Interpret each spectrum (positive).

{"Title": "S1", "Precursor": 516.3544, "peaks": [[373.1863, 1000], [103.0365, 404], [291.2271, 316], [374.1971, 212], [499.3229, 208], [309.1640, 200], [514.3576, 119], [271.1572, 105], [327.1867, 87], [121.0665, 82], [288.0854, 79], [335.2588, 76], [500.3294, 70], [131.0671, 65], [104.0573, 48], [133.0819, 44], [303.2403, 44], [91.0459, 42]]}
Mass differences fit NH3 to 499.3229. Ranked ion formulas (unconfirmed): C26H51N3O5P+ (score 0.09, explains 85%). tR 25.7 min.

{"Title": "S2", "Precursor": 766.5372, "peaks": [[766.5289, 1000], [749.5049, 193, "C39H73O13+ (NH3 lost)"], [750.5000, 85, "C38H72NO13+ (CH4 lost)"], [133.0834, 23, "C6H13O3+"], [344.1283, 21], [291.2334, 19, "C19H31O2+"], [751.5268, 18], [495.4282, 17], [335.2606, 17], [764.5227, 17], [293.1957, 16, "C14H29O6+"], [763.4647, 14], [579.5450, 14], [121.0690, 13], [292.2267, 12, "C18H30NO2+"], [359.1133, 11], [379.2834, 11, "C23H39O4+"], [533.2577, 10]]}
Tentative composition C39H76NO13+. A better scan would help confirm this. (p = 0.75). tR 25.0 min.

{"Title": "S3", "Precursor": 614.4515, "peaks": [[614.4476, 1000], [597.4185, 816, "C30H61O11+ (NH3 lost)"], [598.4226, 313], [359.2802, 197], [599.4164, 94], [415.2490, 70, "C18H39O10+"], [227.2051, 62], [403.2999, 58], [95.0789, 52], [360.2844, 49], [315.2518, 41, "C18H35O4+"], [309.1985, 40], [343.1362, 39], [600.4173, 38], [319.2252, 33, "C20H31O3+"], [133.0924, 32], [316.2569, 30], [109.1055, 28]]}
Tentative composition C30H64NO11+. The call may need more than this one scan. (p = 0.68). tR 25.1 min.
Ranked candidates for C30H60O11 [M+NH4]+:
0.45 CCCCCCCCCCCC(=O)OCCOCCOCCOCCOCCOCCOCCOCCOCCO
0.55 other

{"Title": "S4", "Precursor": 722.5101, "peaks": [[722.5039, 1000, "C37H72NO12+ precursor"], [705.4709, 250, "C37H69O12+ (NH3 lost)"], [706.4724, 122], [335.2565, 78, "C21H35O3+"], [291.2313, 64, "C19H31O2+"], [720.5060, 48], [301.1362, 47], [537.4673, 41], [707.4654, 38], [383.3176, 31], [299.2502, 30], [441.2588, 23], [719.5885, 21], [708.4682, 21], [579.3470, 20], [661.4460, 20, "C35H65O11+ (C2H7NO lost)"], [617.4172, 20, "C33H61O10+"], [411.3590, 20]]}
Tentative composition C37H72NO12+. A better scan would help confirm this. (p = 0.60). tR 25.1 min.

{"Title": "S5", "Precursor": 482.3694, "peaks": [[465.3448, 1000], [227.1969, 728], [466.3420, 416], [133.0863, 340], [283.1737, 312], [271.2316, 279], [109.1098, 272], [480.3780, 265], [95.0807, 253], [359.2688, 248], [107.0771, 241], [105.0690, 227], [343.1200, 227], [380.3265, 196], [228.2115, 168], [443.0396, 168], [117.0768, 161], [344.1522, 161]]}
Ranked ion formulas (unconfirmed): C28H49N3NaO2+ (score 0.10, explains 56%). tR 25.4 min.

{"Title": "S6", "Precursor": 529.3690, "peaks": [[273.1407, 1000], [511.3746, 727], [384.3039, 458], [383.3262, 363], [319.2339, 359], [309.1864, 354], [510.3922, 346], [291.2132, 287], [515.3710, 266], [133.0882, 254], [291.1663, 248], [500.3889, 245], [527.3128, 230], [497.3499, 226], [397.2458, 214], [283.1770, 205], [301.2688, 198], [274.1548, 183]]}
Tentative composition C29H53O8+. This ion alone may not settle the call. tR 25.9 min.

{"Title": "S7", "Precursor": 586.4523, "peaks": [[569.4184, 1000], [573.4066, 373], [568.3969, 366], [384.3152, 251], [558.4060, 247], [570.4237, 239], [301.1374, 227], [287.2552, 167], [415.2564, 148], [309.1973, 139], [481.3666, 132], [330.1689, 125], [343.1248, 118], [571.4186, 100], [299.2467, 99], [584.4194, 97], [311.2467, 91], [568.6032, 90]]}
Tentative composition C29H64NO10+. A better scan would help confirm this. tR 25.2 min.

{"Title": "S8", "Precursor": 590.4286, "peaks": [[573.3990, 1000, "C31H57O9+ (NH3 lost)"], [590.4222, 633, "C31H60NO9+ precursor"], [447.2575, 341, "C22H39O9+"], [574.4004, 314], [291.2318, 276, "C19H31O2+"], [335.2562, 141], [575.4101, 74], [133.0874, 70], [448.2611, 69], [121.0639, 56, "C8H9O+"], [292.2342, 50], [529.3724, 48, "C29H53O8+ (C2H7NO lost)"], [317.2491, 41, "C21H33O2+"], [359.2080, 35], [485.3387, 32], [403.2355, 25], [336.2647, 22], [273.2182, 21]]}
Tentative composition C31H60NO9+. (p = 0.57). tR 25.7 min.
Ranked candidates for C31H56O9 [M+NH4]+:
0.13 CCCCCCCCCc1ccc(OCCOCCOCCOCCOCCOCCOCCOCCO)cc1
0.07 CCCCCCC(C)(C)c1ccc(OCCOCCOCCOCCOCCOCCOCCOCCO)cc1
0.80 other

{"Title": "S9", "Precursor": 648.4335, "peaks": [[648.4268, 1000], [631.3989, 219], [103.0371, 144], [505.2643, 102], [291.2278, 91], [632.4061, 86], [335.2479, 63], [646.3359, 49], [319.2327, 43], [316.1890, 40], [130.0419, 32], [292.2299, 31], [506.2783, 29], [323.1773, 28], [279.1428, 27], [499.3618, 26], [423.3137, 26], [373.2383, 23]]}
Mass differences fit NH3 to 631.3989. Fragments with one fitting formula: 103.0371 C4H7O3+. tR 25.5 min.

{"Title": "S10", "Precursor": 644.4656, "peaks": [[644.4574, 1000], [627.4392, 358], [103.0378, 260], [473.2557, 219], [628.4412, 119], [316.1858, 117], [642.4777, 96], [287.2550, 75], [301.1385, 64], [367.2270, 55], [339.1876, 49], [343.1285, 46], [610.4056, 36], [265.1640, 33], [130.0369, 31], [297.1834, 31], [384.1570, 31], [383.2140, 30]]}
Mass differences fit NH3 to 627.4392. Fragments with one fitting formula: 103.0378 C4H7O3+. Ranked ion formulas (unconfirmed): C35H67NO7P+ (score 0.40, explains 84%); C34H66N3O6S+ (score 0.20, explains 87%). tR 25.0 min.

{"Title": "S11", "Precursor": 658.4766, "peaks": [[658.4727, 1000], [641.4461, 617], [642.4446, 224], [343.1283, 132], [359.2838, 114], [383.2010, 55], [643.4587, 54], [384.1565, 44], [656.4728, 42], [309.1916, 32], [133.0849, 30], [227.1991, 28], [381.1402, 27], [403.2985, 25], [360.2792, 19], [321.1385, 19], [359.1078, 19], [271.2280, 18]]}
Mass differences fit NH3 to 641.4461. Ranked ion formulas (unconfirmed): C38H64N3O6+ (score 0.17, explains 85%). tR 25.0 min.

{"Title": "S12", "Precursor": 528.4010, "peaks": [[510.3887, 1000, "C28H52N3O5+ (H2O lost)"], [384.3112, 927, "C22H42NO4+"], [511.3815, 563], [528.3999, 441, "C28H54N3O6+ precursor"], [500.4033, 366, "C27H54N3O5+ (CO lost)"], [273.1454, 311], [385.3123, 262], [383.3251, 250], [272.1595, 242, "C12H22N3O4+"], [401.3370, 202], [290.1703, 202], [154.0863, 180, "C8H12NO2+"], [493.3619, 162, "C28H49N2O5+ (H2O + NH3 lost)"], [512.3868, 141], [100.0725, 136], [255.1341, 100], [501.4050, 94], [483.3820, 90, "C27H51N2O5+ (CH3NO lost)"]]}
C28H54N3O6+; most likely C28H53N3O6 as [M+H]+. No structure assigned. (p = 0.82). tR 25.6 min.

{"Title": "S13", "Precursor": 678.4818, "peaks": [[678.4772, 1000, "C35H68NO11+ precursor"], [661.4519, 500, "C35H65O11+ (NH3 lost)"], [662.4521, 221, "C34H64NO11+ (CH4 lost)"], [537.4863, 86, "C34H65O4+"], [291.2261, 74], [335.2569, 64, "C21H35O3+"], [535.3145, 59, "C26H47O11+"], [663.4555, 42], [538.4849, 34, "C33H64NO4+"], [121.0735, 30], [292.2298, 30], [509.4088, 23], [359.1043, 22], [385.2142, 22], [676.4267, 21], [381.2636, 18], [383.2187, 17], [353.2207, 17]]}
Tentative composition C35H68NO11+. A better scan would help confirm this. (p = 0.90). tR 25.3 min.

{"Title": "S14", "Precursor": 546.4026, "peaks": [[529.3728, 1000, "C29H53O8+ (NH3 lost)"], [403.2330, 703, "C20H35O8+"], [291.2307, 389, "C19H31O2+"], [546.3982, 291, "C29H56NO8+ precursor"], [530.3734, 276], [335.2579, 194], [404.2377, 172], [121.0636, 99, "C8H9O+"], [133.0835, 87], [315.1816, 82, "C16H27O6+"], [359.2047, 77, "C18H31O7+"], [531.3785, 68], [292.2343, 62], [336.2599, 36], [485.3517, 35], [317.2475, 34], [105.0687, 34], [279.1609, 26]]}
C29H56NO8+; most likely C29H52O8 as [M+NH4]+. No structure assigned. (p = 0.89). tR 25.8 min.
Ranked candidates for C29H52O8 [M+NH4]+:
0.08 CCCCCCC(C)(C)c1ccc(OCCOCCOCCOCCOCCOCCOCCO)cc1
0.05 CCCCCCCCCc1ccc(OCCOCCOCCOCCOCCOCCOCCO)cc1
0.87 other

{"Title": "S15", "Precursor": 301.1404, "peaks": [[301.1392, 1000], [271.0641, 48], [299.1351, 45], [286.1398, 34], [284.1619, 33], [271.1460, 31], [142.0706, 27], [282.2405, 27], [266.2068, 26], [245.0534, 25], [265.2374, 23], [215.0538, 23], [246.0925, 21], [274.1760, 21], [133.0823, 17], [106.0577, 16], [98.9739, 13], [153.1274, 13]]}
Composition C16H22NaO4+; not identified further. This ion alone may not settle the call. tR 24.9 min.

{"Title": "S16", "Precursor": 634.4556, "peaks": [[634.4511, 1000, "C33H64NO10+ precursor"], [617.4237, 781, "C33H61O10+ (NH3 lost)"], [618.4262, 296], [491.2826, 141, "C24H43O10+"], [291.2314, 124, "C19H31O2+"], [335.2583, 98, "C21H35O3+"], [619.4317, 61], [492.2896, 47], [121.0642, 44, "C8H9O+"], [133.0859, 41, "C6H13O3+"], [573.3928, 34, "C31H57O9+ (C2H7NO lost)"], [292.2332, 25], [309.1902, 24], [529.3725, 24], [336.2573, 21], [317.2488, 19], [273.2247, 16]]}
[M+NH4]+ of C33H60O10; best candidate, uncertain: Nonoxynol-9, CCCCCCCCCc1ccc(OCCOCCOCCOCCOCCOCCOCCOCCOCCO)cc1. (p = 0.53). tR 25.6 min.
Ranked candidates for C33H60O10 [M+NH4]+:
0.53 Nonoxynol-9, CCCCCCCCCc1ccc(OCCOCCOCCOCCOCCOCCOCCOCCOCCO)cc1
0.08 CCC(C)CCC(CC)c1ccc(OCCOCCOCCOCCOCCOCCOCCOCCOCCO)cc1
0.07 CCC(C)CC(C)(CC)c1ccc(OCCOCCOCCOCCOCCOCCOCCOCCOCCO)cc1
0.03 CCCCCCC(C)(C)c1ccc(OCCOCCOCCOCCOCCOCCOCCOCCOCCO)cc1
0.29 other

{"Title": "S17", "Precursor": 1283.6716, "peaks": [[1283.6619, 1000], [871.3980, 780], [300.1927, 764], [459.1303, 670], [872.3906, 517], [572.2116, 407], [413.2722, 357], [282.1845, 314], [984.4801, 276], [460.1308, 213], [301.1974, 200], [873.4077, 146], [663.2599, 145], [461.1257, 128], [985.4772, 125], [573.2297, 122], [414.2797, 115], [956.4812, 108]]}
Tentatively Actinomycin Pip 2, Cc1c2oc3c(C)ccc(C(=O)NC4C(O)=NC(C(C)C)C(=O)N5CCCCC5C(=O)N(C)CC(=O)N(C)C(C(C)C)C(=O)OC4C)c3nc-2c(C(=O)NC2C(O)=NC(C(C)C)C(=O)N3CCCCC3C(=O)N(C)CC(=O)N(C)C(C(C)C)C(=O)OC2C)c(N)c1=O or a related isomer (C64H90N12O16, [M+H]+). Class: Peptidomimetics. (p = 0.50). tR 24.5 min.

{"Title": "S18", "Precursor": 810.5629, "peaks": [[810.5512, 1000, "C41H80NO14+ precursor"], [794.5316, 231], [793.5339, 198, "C41H77O14+ (NH3 lost)"], [795.5344, 77], [133.0846, 50, "C6H13O3+"], [291.2318, 45, "C19H31O2+"], [121.0701, 34], [302.1389, 29, "C17H20NO4+"], [796.4952, 27], [667.3750, 23], [437.3352, 22, "C30H45O2+"], [535.2184, 22], [380.3019, 21, "C19H42NO6+"], [803.2238, 21], [353.2129, 20], [778.9828, 19], [107.0855, 18, "C8H11+"], [336.2679, 18, "C24H34N+"]]}
C41H80NO14+; most likely C41H76O14 as [M+NH4]+. No structure assigned. A better scan would help confirm this. (p = 0.78). tR 25.1 min.
Ranked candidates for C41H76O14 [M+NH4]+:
0.37 CCCCCCCCCc1ccc(OCCOCCOCCOCCOCCOCCOCCOCCOCCOCCOCCOCCOCCO)cc1
0.03 CCC(C)CCC(CC)c1ccc(OCCOCCOCCOCCOCCOCCOCCOCCOCCOCCOCCOCCOCCO)cc1
0.60 other

{"Title": "S19", "Precursor": 810.5642, "peaks": [[314.1300, 1000], [794.5293, 984, "C40H76NO14+ (CH4 lost)"], [795.5276, 984], [379.1332, 938], [722.2825, 861], [793.5439, 861], [95.0848, 800, "C7H11+"], [766.4586, 800], [422.2735, 784, "C20H40NO8+"], [118.0750, 769], [480.0828, 754], [503.2434, 754], [571.3605, 738, "C27H55O12+"], [770.4688, 738], [367.2171, 707], [109.1045, 676], [292.0418, 676, "C13H10NO7+"], [469.3120, 676]]}
Tentative composition C41H80NO14+. A better scan would help confirm this. (p = 0.81). tR 24.7 min.

{"Title": "S20", "Precursor": 630.4849, "peaks": [[613.4546, 1000, "C31H65O11+ (NH3 lost)"], [614.4444, 359, "C30H64NO11+ (CH4 lost)"], [316.1920, 351, "C19H26NO3+"], [617.4397, 225], [628.4274, 221], [287.2576, 176, "C17H35O3+"], [351.2823, 168], [611.4977, 147], [491.2954, 146], [301.1311, 135], [353.2370, 135], [529.3789, 127], [459.2755, 124, "C20H43O11+"], [288.2589, 123], [335.2435, 123, "C17H35O6+"], [452.3850, 118], [610.4874, 116], [291.2333, 109, "C19H31O2+"]]}
Tentative composition C31H68NO11+. A better scan would help confirm this. (p = 0.69). tR 25.1 min.

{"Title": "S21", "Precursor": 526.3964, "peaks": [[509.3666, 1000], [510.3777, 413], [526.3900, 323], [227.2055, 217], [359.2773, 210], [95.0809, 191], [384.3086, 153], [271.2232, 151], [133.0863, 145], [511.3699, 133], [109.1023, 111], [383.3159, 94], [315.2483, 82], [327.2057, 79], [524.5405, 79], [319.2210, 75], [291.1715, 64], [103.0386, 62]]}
Mass differences fit NH3 to 509.3666. Fragments with one fitting formula: 109.1023 C8H13+. Ranked ion formulas (unconfirmed): C30H53N3NaO3+ (score 0.11, explains 84%). tR 25.3 min.

{"Title": "S22", "Precursor": 590.4296, "peaks": [[573.4009, 1000, "C31H57O9+ (NH3 lost)"], [590.4234, 797, "C31H60NO9+ precursor"], [447.2519, 261, "C22H39O9+"], [291.2341, 198], [335.2555, 197], [574.4044, 171], [575.4056, 86], [448.2682, 76], [587.4375, 67], [403.2554, 64], [133.0853, 63], [293.2094, 57, "C18H29O3+"], [529.3755, 57, "C29H53O8+ (C2H7NO lost)"], [283.1676, 56, "C19H23O2+"], [380.2932, 56], [279.1511, 55], [569.2225, 53], [119.0813, 49]]}
Tentative composition C31H60NO9+. (p = 0.57). tR 25.2 min.
Ranked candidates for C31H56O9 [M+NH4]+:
0.13 CCCCCCCCCc1ccc(OCCOCCOCCOCCOCCOCCOCCOCCO)cc1
0.07 CCCCCCC(C)(C)c1ccc(OCCOCCOCCOCCOCCOCCOCCOCCO)cc1
0.80 other

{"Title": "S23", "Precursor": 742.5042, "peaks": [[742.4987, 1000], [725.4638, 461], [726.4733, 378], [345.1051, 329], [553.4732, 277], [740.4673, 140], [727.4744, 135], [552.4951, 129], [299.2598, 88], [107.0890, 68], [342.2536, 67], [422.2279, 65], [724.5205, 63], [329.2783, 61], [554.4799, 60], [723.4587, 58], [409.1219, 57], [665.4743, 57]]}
Ranked ion formulas (unconfirmed): C40H73NO9P+ (score 0.34, explains 73%). tR 24.4 min.

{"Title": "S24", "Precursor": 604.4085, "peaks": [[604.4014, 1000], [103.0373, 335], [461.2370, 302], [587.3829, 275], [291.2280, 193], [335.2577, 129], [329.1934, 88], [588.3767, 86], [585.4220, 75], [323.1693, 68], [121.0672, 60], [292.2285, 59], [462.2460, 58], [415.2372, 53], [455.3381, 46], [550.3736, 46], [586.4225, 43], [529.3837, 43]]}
Mass differences fit NH3 to 587.3829, 3 H2O to 550.3736. Fragments with one fitting formula: 103.0373 C4H7O3+. tR 25.6 min.

{"Title": "S25", "Precursor": 498.3988, "peaks": [[481.3702, 1000, "C25H53O8+ (NH3 lost)"], [327.2071, 240], [482.3689, 216, "C24H52NO8+ (CH4 lost)"], [496.4868, 184], [425.3466, 125], [283.1854, 122], [359.2212, 91], [309.1773, 81], [301.1559, 77], [293.1505, 75], [280.0755, 65], [314.1010, 65], [437.3485, 62, "C23H49O7+ (C2H7NO lost)"], [461.3469, 62], [479.3018, 59], [382.9622, 58], [496.2759, 58], [322.1229, 56]]}
Tentative composition C25H56NO8+. A better scan would help confirm this. (p = 0.72). tR 25.4 min.

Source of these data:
Organism or sample type: Bacteria (unidentified marine isolate)
Mass spectrometer: micrOTOF-Q II
Preparation in this study: Cultures in A1 liquid medium extracted with ethyl acetate; reverse phase C18 LC-MS on micrOTOF-Q II, electrospray positive mode.
Study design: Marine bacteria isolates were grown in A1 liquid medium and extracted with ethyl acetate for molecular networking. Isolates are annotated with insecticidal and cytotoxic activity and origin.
This injection: medium: A1 liquid medium; material: bacterial culture extract; insecticidal activity class: C; method: C18 reverse phase, ESI positive, micrOTOF-Q II; extract: ethyl acetate
Data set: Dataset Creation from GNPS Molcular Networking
Tags: Marine, Bacteria
Repository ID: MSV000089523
